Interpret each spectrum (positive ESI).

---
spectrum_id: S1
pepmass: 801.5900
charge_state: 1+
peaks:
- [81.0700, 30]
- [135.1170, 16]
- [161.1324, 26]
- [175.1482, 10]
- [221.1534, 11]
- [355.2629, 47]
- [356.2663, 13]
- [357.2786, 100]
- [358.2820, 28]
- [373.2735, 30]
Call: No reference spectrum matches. No formula scored well. Low-mass fragments fit 161.1324 C12H17+, 135.1170 C10H15+, 81.0700 C6H9+. Retention 4.6 min.

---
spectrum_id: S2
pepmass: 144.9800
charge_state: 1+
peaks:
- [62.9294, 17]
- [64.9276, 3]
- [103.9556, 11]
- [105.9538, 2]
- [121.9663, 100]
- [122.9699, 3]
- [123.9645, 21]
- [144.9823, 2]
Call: Likely inorganic or metal-containing ion. A better scan would help confirm this. Retention 4.6 min.

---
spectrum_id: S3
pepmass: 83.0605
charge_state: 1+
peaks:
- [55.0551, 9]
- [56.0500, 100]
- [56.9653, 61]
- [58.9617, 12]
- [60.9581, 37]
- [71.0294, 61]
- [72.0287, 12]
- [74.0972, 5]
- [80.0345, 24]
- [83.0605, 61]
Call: Composition C4H7N2+; not identified further. A better scan would help confirm this. Much of the strong signal is not assigned to this ion. Retention 4.6 min.

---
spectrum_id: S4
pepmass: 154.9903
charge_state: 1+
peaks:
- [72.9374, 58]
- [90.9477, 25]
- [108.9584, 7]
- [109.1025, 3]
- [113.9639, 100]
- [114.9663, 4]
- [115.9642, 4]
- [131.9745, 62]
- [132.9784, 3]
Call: Likely inorganic or metal-containing ion. Retention 4.6 min.

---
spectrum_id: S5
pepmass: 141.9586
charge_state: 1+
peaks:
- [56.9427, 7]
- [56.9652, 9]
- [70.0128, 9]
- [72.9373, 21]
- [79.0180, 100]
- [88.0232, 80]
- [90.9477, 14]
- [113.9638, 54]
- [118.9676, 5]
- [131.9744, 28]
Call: Likely inorganic or metal-containing ion. Retention 4.7 min.

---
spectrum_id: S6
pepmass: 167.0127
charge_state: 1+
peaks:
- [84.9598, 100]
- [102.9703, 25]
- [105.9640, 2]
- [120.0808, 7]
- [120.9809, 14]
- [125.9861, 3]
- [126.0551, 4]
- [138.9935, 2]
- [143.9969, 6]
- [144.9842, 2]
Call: Likely inorganic or metal-containing ion. Retention 4.7 min.

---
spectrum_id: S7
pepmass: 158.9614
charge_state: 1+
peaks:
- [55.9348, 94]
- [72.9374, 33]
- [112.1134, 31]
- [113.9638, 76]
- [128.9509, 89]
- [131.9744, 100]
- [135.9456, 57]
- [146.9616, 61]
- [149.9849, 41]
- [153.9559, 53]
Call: Likely inorganic or metal-containing ion. Retention 4.7 min.

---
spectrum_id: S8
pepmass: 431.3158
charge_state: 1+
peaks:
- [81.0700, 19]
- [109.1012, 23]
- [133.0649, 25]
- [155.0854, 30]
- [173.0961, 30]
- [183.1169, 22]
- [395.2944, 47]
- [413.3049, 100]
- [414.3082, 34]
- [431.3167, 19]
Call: Composition C27H43O4+; not identified further. A better scan would help confirm this. Retention 4.7 min.
Peak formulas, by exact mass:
- 431.3167 C27H43O4+ (precursor)
- 413.3049 C27H41O3+ loss of H2O
- 395.2944 C27H39O2+ loss of 2 H2O
- 183.1169 C14H15+
- 173.0961 C12H13O+
- 155.0854 C12H11+
- 133.0649 C9H9O+
- 109.1012 C8H13+
- 81.0700 C6H9+

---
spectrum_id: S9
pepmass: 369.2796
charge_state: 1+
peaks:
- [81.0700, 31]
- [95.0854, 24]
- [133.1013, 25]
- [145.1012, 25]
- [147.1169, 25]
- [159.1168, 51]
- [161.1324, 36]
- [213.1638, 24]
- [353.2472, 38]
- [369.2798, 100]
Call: Tentative composition C25H37O2+. A better scan would help confirm this. Retention 4.7 min.
Peak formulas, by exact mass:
- 369.2798 C25H37O2+ (precursor)
- 353.2472 C24H33O2+ loss of CH4
- 213.1638 C16H21+
- 161.1324 C12H17+
- 159.1168 C12H15+
- 147.1169 C11H15+
- 145.1012 C11H13+
- 133.1013 C10H13+
- 95.0854 C7H11+
- 81.0700 C6H9+

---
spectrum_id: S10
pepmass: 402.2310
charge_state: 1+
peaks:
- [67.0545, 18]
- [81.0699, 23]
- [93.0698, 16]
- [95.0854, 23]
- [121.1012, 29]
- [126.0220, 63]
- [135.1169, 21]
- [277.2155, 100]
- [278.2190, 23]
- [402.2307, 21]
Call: Tentatively the lipid FA 18:3;O amide of taurine (C20H35NO5S, [M+H]+). Retention 4.8 min.
Peak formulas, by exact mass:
- 402.2307 C20H36NO5S+ (precursor)
- 277.2155 C18H29O2+
- 135.1169 C10H15+
- 126.0220 C2H8NO3S+
- 121.1012 C9H13+
- 95.0854 C7H11+
- 93.0698 C7H9+
- 81.0699 C6H9+
- 67.0545 C5H7+

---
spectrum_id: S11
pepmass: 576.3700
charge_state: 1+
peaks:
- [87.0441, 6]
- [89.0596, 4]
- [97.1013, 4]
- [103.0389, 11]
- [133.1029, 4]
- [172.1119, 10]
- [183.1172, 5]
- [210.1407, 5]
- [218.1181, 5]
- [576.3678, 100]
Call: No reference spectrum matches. No formula scored well. Low-mass fragments fit 103.0389 C4H7O3+, 97.1013 C7H13+, 89.0596 C4H9O2+, 87.0441 C4H7O2+. Retention 4.8 min.

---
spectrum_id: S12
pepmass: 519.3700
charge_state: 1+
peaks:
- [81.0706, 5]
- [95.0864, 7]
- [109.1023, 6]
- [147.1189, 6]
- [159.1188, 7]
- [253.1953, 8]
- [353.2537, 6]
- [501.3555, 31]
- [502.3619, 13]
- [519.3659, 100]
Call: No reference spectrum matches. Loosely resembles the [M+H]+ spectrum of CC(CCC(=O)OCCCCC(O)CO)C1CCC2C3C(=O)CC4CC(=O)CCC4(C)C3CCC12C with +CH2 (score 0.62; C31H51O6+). No formula scored well. Low-mass fragments fit 109.1023 C8H13+, 95.0864 C7H11+, 81.0706 C6H9+. Retention 4.8 min.

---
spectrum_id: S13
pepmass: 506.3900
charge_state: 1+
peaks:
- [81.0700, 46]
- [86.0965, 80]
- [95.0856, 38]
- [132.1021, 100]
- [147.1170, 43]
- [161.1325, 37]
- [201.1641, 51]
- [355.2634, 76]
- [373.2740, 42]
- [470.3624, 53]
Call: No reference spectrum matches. No formula scored well. Low-mass fragments fit 161.1325 C12H17+, 147.1170 C11H15+, 95.0856 C7H11+, 86.0965 C5H12N+, 81.0700 C6H9+. Retention 4.8 min.

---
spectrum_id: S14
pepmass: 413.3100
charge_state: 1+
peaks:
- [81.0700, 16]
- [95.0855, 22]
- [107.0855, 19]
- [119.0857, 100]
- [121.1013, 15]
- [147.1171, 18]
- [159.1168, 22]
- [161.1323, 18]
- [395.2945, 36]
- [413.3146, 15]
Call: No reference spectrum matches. Formula candidates: C24H45O3S+ 0.19. Low-mass fragments fit 161.1323 C12H17+, 159.1168 C12H15+, 147.1171 C11H15+, 121.1013 C9H13+, 119.0857 C9H11+, 107.0855 C8H11+, 95.0855 C7H11+, 81.0700 C6H9+. Retention 4.8 min.

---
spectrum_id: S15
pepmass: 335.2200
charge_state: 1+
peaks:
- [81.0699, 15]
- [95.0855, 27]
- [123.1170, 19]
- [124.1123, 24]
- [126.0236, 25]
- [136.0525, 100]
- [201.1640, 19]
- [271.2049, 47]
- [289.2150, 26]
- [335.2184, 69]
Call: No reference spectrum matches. No formula scored well. Neutral losses: CH2O2 to 289.2150, CH2O2 + H2O to 271.2049. Low-mass fragments fit 124.1123 C8H14N+, 123.1170 C9H15+, 95.0855 C7H11+, 81.0699 C6H9+. Retention 4.8 min.

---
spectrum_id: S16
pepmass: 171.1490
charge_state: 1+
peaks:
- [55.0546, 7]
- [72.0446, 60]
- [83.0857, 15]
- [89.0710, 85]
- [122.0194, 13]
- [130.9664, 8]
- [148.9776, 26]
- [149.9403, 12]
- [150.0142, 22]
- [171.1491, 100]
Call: [M+H]+ of C9H18N2O; best candidate, uncertain: 3-Cyclohexyl-1,1-dimethylurea, CN(C)C(=O)NC1CCCCC1. Retention 4.8 min.
Chance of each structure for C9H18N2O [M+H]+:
- 3-Cyclohexyl-1,1-dimethylurea, CN(C)C(=O)NC1CCCCC1 62%
- not listed 38%
Peak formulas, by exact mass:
- 171.1491 C9H19N2O+ (precursor)
- 89.0710 C3H9N2O+ loss of C6H10
- 83.0857 C6H11+ loss of C3H8N2O
- 72.0446 C3H6NO+ loss of C6H13N
- 55.0546 C4H7+

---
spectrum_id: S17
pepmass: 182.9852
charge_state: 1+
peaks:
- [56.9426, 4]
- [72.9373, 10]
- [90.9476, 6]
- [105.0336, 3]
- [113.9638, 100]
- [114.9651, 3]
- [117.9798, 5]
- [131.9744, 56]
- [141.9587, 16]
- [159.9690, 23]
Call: Likely inorganic or metal-containing ion. Retention 4.8 min.

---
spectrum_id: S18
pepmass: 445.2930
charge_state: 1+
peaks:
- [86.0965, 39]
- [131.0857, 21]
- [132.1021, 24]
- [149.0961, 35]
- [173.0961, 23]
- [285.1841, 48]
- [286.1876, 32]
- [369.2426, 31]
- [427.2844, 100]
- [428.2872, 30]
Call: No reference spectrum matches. No formula scored well. Neutral losses: H2O to 427.2844. Low-mass fragments fit 131.0857 C10H11+, 86.0965 C5H12N+. Retention 4.8 min.

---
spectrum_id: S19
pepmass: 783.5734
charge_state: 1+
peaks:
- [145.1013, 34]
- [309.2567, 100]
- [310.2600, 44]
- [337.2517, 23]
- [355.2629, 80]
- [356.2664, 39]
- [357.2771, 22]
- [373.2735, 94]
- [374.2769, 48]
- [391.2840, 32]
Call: Tentative composition C48H77O8+. What was isolated is the M+2 isotope of that ion. Retention 4.9 min.

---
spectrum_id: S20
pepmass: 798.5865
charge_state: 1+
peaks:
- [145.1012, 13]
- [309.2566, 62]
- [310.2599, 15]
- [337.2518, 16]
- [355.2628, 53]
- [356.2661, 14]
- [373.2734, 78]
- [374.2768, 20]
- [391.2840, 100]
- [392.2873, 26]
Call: Likely 12-Ketolithocholic acid, CC(CCC(=O)O)C1CCC2C3CCC4CC(O)CCC4(C)C3CC(=O)C12C or a close isomer (C24H38O4, [2M+NH4]+). Another ion of the same compound would help confirm this. Retention 4.9 min.
Peak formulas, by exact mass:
- 391.2840 C24H39O4+
- 373.2734 C24H37O3+
- 355.2628 C24H35O2+
- 337.2518 C24H33O+
- 309.2566 C23H33+
- 145.1012 C11H13+

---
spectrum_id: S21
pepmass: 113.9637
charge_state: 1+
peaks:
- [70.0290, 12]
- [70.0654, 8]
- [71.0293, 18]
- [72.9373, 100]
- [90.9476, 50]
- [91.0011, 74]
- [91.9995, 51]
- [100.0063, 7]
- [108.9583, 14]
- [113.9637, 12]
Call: Likely iron adduct ion: FeC2H4NO+. Retention 4.9 min.

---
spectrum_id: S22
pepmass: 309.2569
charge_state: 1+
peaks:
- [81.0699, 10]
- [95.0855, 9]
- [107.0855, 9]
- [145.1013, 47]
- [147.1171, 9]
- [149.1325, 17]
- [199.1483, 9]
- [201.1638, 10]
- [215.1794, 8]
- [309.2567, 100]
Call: Tentative composition C23H33+. Retention 4.9 min.
Peak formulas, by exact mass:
- 309.2567 C23H33+ (precursor)
- 215.1794 C16H23+ loss of C7H10
- 201.1638 C15H21+
- 199.1483 C15H19+
- 149.1325 C11H17+
- 147.1171 C11H15+
- 145.1013 C11H13+
- 107.0855 C8H11+
- 95.0855 C7H11+
- 81.0699 C6H9+

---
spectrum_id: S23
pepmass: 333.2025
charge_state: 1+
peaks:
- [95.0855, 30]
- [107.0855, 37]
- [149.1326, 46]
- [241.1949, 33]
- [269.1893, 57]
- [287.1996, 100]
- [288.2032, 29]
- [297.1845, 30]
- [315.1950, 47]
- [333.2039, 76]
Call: Likely formula C20H28O4 ([M+H]+, ion C20H29O4+). Retention 4.9 min.
Peak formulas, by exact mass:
- 333.2039 C20H29O4+ (precursor)
- 315.1950 C20H27O3+ loss of H2O
- 297.1845 C20H25O2+ loss of 2 H2O
- 287.1996 C19H27O2+ loss of CH2O2
- 269.1893 C19H25O+ loss of CH2O2 + H2O
- 241.1949 C18H25+ loss of C2H4O4
- 149.1326 C11H17+
- 107.0855 C8H11+
- 95.0855 C7H11+

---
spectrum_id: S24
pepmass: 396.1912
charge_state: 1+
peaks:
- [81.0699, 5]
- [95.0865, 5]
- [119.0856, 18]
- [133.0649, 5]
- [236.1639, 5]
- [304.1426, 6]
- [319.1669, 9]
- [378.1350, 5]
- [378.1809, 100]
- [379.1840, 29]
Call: Tentative composition C22H26N3O4+. Retention 4.9 min.
Peak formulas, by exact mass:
- 378.1809 C22H24N3O3+ loss of H2O
- 304.1426 C19H18N3O+ loss of C3H8O3
- 236.1639 C14H22NO2+
- 133.0649 C9H9O+
- 119.0856 C9H11+
- 95.0865 C7H11+
- 81.0699 C6H9+

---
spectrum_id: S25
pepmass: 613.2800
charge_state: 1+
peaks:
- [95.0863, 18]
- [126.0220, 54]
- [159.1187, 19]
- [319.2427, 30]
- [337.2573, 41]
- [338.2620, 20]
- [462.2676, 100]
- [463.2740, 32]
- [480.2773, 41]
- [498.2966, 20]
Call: [M+NH4]+ of C26H45NO10S2; a weak lead is 3-Sulfocholyltaurine, CC(CCC(=O)NCCS(=O)(=O)O)C1CCC2C3C(O)CC4CC(OS(=O)(=O)O)CCC4(C)C3CC(O)C12C or something close to it. Retention 4.9 min.
Chance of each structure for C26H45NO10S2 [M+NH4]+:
- 3-Sulfocholyltaurine, CC(CCC(=O)NCCS(=O)(=O)O)C1CCC2C3C(O)CC4CC(OS(=O)(=O)O)CCC4(C)C3CC(O)C12C 28%
- CC(CCC(=O)NCCS(=O)(=O)O)C1CCC2C3C(OS(=O)(=O)O)CC4CC(O)CCC4(C)C3CC(O)C12C 14%
- CC(CCC(=O)NCCS(=O)(=O)O)C1CCC2C3C(O)CC4CC(O)CCC4(C)C3CC(OS(=O)(=O)O)C12C (in silico) 3%
- not listed 55%
Peak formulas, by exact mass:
- 463.2740 C23H43O7S+
- 126.0220 C2H8NO3S+
- 95.0863 C7H11+

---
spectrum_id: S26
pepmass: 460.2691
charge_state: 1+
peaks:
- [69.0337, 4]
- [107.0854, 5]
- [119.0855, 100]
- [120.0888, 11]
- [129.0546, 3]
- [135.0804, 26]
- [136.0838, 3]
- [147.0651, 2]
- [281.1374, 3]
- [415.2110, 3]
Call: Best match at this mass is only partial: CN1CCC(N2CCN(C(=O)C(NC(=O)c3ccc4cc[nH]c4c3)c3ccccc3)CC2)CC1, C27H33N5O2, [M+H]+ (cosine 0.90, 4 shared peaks). No formula scored well. Low-mass fragments fit 119.0855 C9H11+. Retention 4.9 min.

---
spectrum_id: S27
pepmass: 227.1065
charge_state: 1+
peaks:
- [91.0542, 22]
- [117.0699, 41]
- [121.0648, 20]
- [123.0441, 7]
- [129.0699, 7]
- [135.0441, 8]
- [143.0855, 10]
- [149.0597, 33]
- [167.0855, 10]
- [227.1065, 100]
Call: [M+H]+ of C15H14O2; best candidate, uncertain: Pinosylvin methyl ether, COc1cc(O)cc(C=Cc2ccccc2)c1. Retention 4.9 min.
Chance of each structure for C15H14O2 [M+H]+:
- Pinosylvin methyl ether, COc1cc(O)cc(C=Cc2ccccc2)c1 57%
- C=C1C(OC)=CC(=O)C1C=Cc1ccccc1 4%
- 5-methoxy-2-[(E)-2-phenylethenyl]phenol, COc1ccc(C=Cc2ccccc2)c(O)c1 3%
- not listed 36%
Peak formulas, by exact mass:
- 227.1065 C15H15O2+ (precursor)
- 167.0855 C13H11+ loss of C2H4O2
- 149.0597 C9H9O2+ loss of C6H6
- 143.0855 C11H11+ loss of C4H4O2
- 135.0441 C8H7O2+ loss of C7H8
- 129.0699 C10H9+ loss of C5H6O2
- 123.0441 C7H7O2+
- 121.0648 C8H9O+
- 117.0699 C9H9+
- 91.0542 C7H7+

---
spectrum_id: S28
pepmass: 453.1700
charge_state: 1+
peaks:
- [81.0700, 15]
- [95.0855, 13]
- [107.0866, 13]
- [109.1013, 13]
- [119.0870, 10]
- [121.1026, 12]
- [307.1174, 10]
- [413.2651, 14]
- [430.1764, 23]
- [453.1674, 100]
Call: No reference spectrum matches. No formula scored well. Low-mass fragments fit 121.1026 C9H13+, 109.1013 C8H13+, 107.0866 C8H11+, 95.0855 C7H11+, 81.0700 C6H9+. Retention 5.0 min.

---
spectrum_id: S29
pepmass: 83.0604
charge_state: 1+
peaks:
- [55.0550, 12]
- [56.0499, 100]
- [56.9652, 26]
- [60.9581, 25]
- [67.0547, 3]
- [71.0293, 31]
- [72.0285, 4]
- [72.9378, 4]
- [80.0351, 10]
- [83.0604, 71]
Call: [M+H]+ of C4H6N2; best candidate, uncertain: Fomepizole, Cc1cn[nH]c1. Retention 5.0 min.

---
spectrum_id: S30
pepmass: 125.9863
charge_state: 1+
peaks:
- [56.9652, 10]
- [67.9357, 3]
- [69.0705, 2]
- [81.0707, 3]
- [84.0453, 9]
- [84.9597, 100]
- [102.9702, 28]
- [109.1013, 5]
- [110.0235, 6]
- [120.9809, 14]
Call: Likely calcium adduct ion: CaC3H4NO2+. Retention 5.0 min.

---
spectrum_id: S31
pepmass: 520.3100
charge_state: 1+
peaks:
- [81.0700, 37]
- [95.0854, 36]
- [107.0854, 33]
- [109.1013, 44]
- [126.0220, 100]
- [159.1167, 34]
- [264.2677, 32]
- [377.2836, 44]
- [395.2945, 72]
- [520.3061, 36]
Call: Tentative composition C29H46NO5S+. A better scan would help confirm this. Retention 5.0 min.
Peak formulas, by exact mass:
- 520.3061 C29H46NO5S+ (precursor)
- 395.2945 C27H39O2+
- 377.2836 C27H37O+
- 264.2677 C18H34N+
- 159.1167 C12H15+
- 126.0220 C2H8NO3S+
- 109.1013 C8H13+
- 107.0854 C8H11+
- 95.0854 C7H11+
- 81.0700 C6H9+

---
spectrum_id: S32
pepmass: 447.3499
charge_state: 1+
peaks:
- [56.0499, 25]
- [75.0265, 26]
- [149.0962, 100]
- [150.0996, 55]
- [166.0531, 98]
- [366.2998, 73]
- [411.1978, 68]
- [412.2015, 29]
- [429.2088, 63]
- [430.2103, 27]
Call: Tentative composition C28H47O4+. A better scan would help confirm this. Much of the strong signal is not assigned to this ion. Retention 5.0 min.

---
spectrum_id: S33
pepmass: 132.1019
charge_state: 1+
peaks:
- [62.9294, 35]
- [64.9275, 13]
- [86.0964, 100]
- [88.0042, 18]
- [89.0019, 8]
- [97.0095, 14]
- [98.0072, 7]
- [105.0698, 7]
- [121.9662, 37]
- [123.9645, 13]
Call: Likely formula C6H13NO2 ([M+H]+, ion C6H14NO2+). Much of the strong signal is not assigned to this ion. Retention 5.0 min.

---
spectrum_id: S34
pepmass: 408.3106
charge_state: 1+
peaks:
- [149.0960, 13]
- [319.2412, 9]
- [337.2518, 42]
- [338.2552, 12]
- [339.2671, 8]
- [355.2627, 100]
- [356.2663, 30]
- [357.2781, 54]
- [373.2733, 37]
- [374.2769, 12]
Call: [M+NH4]+ of C24H38O4; a weak lead is 7alpha-hydroxy-3-oxo-5beta-cholan-24-oate, CC(CCC(=O)O)C1CCC2C3C(O)CC4CC(=O)CCC4(C)C3CCC12C or something close to it. Class: Steroids and steroid derivatives. Retention 5.1 min.
Chance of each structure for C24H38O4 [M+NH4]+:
- 7alpha-hydroxy-3-oxo-5beta-cholan-24-oate, CC(CCC(=O)O)C1CCC2C3C(O)CC4CC(=O)CCC4(C)C3CCC12C 42%
- 12alpha-hydroxy-3-oxo-5beta-cholan-24-oate, CC(CCC(=O)O)C1CCC2C3CCC4CC(=O)CCC4(C)C3CC(O)C12C 24%
- 3beta-Hydroxy-11-oxo-5beta-cholan-24-oic Acid, CC(CCC(=O)O)C1CCC2C3CCC4CC(O)CCC4(C)C3C(=O)CC12C 6%
- CC(CCC(=O)O)C1CCC2C3CC(=O)C4CC(O)CCC4(C)C3CCC12C 5%
- not listed 23%
Peak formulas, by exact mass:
- 373.2733 C24H37O3+ loss of H2O + NH3
- 355.2627 C24H35O2+ loss of 2 H2O + NH3
- 337.2518 C24H33O+ loss of H9NO3
- 319.2412 C24H31+ loss of H11NO4
- 149.0960 C10H13O+

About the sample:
Source: Mus musculus
Instrument: Q Exactive
Preparation in this study: Fecal samples extracted and analysed by reversed-phase LC-MS/MS on a Q Exactive in positive mode; features detected and networked with GNPS, m/z 75-1000.
Sample: time: age 13.5 weeks; health: healthy; material: feces; medium: high-fat diet; method: RPLC positive mode Q Exactive; genotype: Ldlr knockout; treatment: air (control)
Dataset: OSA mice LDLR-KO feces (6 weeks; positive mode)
